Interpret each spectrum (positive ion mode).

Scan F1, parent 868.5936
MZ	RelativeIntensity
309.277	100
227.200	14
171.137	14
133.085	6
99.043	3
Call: Fragments with one fitting formula: 171.137 C10H19O2+, 133.085 C6H13O3+. Retention time: 1433 s.

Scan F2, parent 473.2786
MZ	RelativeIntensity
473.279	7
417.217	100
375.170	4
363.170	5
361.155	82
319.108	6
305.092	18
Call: Unassigned. Retention time: 1705 s.

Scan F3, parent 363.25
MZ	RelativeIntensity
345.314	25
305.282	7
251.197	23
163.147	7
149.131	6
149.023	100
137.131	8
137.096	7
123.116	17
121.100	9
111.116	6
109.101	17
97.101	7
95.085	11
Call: Fragments with one fitting formula: 163.147 C12H19+, 149.131 C11H17+, 137.131 C10H17+, 137.096 C9H13O+, 123.116 C9H15+, 121.100 C9H13+, 111.116 C8H15+, 109.101 C8H13+, 97.101 C7H13+, 95.085 C7H11+. Retention time: 1487 s.

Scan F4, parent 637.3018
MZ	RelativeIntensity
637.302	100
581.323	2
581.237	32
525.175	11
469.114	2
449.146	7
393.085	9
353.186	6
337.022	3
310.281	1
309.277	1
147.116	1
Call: No annotation. Retention time: 1502 s.

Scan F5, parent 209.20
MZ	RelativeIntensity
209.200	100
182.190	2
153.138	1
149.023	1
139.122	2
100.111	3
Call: Fragments with one fitting formula: 153.138 C9H17N2+, 139.122 C8H15N2+, 100.111 C6H14N+. Retention time: 1413 s.

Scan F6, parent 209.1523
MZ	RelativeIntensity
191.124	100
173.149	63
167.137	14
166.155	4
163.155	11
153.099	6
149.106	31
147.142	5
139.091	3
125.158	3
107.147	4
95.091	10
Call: Fragments with one fitting formula: 149.106 C9H13N2+. Retention time: 1542 s.

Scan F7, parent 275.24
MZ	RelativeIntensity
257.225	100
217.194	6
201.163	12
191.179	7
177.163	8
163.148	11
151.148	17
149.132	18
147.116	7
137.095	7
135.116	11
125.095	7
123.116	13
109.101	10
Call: Unassigned. Retention time: 1712 s.

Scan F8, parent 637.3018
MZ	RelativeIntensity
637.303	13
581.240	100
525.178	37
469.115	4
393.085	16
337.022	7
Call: Unassigned. Retention time: 1428 s.

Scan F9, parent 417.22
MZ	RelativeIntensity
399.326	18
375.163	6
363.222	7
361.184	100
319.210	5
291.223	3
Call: Not annotated. Retention time: 1611 s.

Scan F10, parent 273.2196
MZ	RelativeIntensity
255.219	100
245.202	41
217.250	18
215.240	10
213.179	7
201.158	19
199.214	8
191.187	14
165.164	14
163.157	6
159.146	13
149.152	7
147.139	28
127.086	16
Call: Fragments with one fitting formula: 165.164 C12H21+. Retention time: 1419 s.

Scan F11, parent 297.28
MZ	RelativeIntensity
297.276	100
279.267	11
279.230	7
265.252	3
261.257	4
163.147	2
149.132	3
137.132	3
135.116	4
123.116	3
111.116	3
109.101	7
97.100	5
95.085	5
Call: Fragments with one fitting formula: 137.132 C10H17+, 111.116 C8H15+, 109.101 C8H13+, 97.100 C7H13+, 95.085 C7H11+. Retention time: 1507 s.

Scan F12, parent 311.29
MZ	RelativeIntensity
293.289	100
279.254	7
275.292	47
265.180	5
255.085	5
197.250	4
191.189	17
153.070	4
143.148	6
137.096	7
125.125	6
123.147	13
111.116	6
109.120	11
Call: Fragments with one fitting formula: 111.116 C8H15+. Retention time: 1557 s.

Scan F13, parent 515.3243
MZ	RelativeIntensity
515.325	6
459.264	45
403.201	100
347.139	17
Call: Unassigned. Retention time: 1786 s.

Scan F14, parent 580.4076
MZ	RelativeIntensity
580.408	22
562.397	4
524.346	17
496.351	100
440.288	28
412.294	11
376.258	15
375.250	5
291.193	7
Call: No annotation. Retention time: 1567 s.

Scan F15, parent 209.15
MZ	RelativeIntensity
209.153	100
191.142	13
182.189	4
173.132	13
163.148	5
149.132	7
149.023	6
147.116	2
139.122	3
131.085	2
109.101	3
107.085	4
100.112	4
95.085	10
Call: Fragments with one fitting formula: 139.122 C8H15N2+, 100.112 C6H14N+. Retention time: 1476 s.

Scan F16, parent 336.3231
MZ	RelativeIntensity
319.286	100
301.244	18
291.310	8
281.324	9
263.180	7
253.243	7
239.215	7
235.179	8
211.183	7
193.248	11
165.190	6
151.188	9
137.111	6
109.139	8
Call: No annotation. Retention time: 1679 s.

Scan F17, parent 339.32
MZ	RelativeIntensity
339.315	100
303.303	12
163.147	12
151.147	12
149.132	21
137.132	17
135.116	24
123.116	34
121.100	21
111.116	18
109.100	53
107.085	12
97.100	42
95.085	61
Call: Fragments with one fitting formula: 137.132 C10H17+, 135.116 C10H15+, 123.116 C9H15+, 121.100 C9H13+, 111.116 C8H15+, 109.100 C8H13+, 107.085 C8H11+, 97.100 C7H13+, 95.085 C7H11+. Retention time: 1768 s.

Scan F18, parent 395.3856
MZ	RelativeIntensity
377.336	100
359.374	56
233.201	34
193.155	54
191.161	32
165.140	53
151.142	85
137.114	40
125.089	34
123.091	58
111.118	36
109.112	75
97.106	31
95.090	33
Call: Fragments with one fitting formula: 123.091 C7H11N2+. Retention time: 1735 s.

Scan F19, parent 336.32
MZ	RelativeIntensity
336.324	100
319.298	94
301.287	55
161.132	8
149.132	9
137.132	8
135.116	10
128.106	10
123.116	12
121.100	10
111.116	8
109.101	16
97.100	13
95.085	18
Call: Fragments with one fitting formula: 135.116 C10H15+, 128.106 C7H14NO+, 123.116 C9H15+, 121.100 C9H13+, 111.116 C8H15+, 109.101 C8H13+, 97.100 C7H13+, 95.085 C7H11+. Retention time: 1481 s.

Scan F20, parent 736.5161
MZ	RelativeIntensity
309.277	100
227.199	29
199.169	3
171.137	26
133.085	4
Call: Fragments with one fitting formula: 171.137 C10H19O2+. Retention time: 1483 s.

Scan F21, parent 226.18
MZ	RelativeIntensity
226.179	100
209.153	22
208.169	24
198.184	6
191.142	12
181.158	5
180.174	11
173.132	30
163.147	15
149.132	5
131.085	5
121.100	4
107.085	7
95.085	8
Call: Fragments with one fitting formula: 163.147 C12H19+, 149.132 C11H17+, 121.100 C9H13+, 107.085 C8H11+, 95.085 C7H11+. Retention time: 1563 s.

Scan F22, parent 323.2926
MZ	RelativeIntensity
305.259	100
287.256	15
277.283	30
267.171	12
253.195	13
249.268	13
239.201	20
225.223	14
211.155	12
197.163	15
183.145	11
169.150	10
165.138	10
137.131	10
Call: Fragments with one fitting formula: 137.131 C10H17+. Retention time: 1520 s.

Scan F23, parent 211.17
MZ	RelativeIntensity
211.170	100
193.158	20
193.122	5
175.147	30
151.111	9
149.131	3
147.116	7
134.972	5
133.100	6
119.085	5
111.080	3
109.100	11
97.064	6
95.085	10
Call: Fragments with one fitting formula: 151.111 C10H15O+, 111.080 C7H11O+, 109.100 C8H13+, 95.085 C7H11+. Retention time: 1628 s.

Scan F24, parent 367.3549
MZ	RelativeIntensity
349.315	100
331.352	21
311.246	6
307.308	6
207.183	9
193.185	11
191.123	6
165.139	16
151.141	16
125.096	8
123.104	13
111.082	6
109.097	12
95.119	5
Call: Fragments with one fitting formula: 165.139 C10H17N2+, 125.096 C8H13O+. Retention time: 1707 s.

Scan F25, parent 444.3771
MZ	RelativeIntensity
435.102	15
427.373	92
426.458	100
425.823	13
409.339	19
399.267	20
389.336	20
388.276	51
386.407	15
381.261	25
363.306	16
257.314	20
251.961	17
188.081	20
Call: Unknown. Retention time: 1497 s.

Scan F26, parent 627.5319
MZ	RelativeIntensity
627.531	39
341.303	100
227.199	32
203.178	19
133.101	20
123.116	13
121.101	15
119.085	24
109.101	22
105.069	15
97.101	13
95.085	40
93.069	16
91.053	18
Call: Fragments with one fitting formula: 133.101 C10H13+, 123.116 C9H15+, 121.101 C9H13+, 119.085 C9H11+, 109.101 C8H13+, 105.069 C8H9+, 97.101 C7H13+, 95.085 C7H11+, 93.069 C7H9+, 91.053 C7H7+. Commonly read as 91.053 (benzyl or tropylium), though other structures fit. Retention time: 1754 s.

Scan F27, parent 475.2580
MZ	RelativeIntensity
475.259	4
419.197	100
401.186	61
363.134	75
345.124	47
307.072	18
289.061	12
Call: Unknown. Retention time: 1437 s.

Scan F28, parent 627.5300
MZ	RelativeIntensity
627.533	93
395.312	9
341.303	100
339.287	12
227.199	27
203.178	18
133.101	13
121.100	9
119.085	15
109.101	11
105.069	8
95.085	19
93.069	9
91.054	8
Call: Fragments with one fitting formula: 133.101 C10H13+, 121.100 C9H13+, 119.085 C9H11+, 109.101 C8H13+, 105.069 C8H9+, 95.085 C7H11+, 93.069 C7H9+, 91.054 C7H7+. Retention time: 1687 s.

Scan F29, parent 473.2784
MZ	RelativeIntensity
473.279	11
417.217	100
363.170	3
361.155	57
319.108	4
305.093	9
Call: No confident match or formula. Retention time: 1772 s.

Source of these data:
Species: Homo sapiens
MS platform: LTQ Orbitrap Velos
Material: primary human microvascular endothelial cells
Extract: MPLEx chloroform phase (lipids)
Method: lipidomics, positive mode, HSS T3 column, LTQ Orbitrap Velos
Treatment: mock infection
Time: 12 h
Data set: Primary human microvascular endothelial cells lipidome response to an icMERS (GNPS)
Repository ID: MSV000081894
